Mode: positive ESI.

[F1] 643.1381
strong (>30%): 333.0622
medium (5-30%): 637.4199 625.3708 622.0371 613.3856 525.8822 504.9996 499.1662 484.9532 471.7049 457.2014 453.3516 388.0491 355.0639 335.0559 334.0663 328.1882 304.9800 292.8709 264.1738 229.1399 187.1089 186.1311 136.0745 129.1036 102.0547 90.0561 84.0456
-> Tentative composition C24H28N8NaO8S2+. A better scan would help confirm this. Retention time: 3.4 min.
Assigned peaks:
- 187.1089: C11H16NaO+
- 186.1311: C10H20NS+
- 102.0547: C4H8NO2+

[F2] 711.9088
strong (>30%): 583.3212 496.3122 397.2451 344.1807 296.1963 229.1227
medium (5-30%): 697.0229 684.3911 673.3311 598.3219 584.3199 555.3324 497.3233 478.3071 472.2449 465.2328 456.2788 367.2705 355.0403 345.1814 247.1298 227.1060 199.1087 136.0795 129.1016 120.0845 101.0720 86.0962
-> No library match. No formula scored well. Low-mass fragments fit 86.0962 C5H12N+. Retention time: 3.4 min.

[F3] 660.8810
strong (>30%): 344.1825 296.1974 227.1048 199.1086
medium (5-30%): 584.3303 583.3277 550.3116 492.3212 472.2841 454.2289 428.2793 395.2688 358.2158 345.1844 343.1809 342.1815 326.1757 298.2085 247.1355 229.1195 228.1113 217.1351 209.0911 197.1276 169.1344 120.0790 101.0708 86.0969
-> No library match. No formula scored well. Low-mass fragments fit 169.1344 C9H17N2O+, 101.0708 C4H9N2O+, 86.0969 C5H12N+. Retention time: 3.4 min.

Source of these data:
Mass spectrometer: maXis
Run type: medium control
Method: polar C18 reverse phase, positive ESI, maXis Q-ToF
Time: 72 h anaerobic incubation
Extract: methanol
Strain: Parabacteroides goldsteinii CC87F
Medium: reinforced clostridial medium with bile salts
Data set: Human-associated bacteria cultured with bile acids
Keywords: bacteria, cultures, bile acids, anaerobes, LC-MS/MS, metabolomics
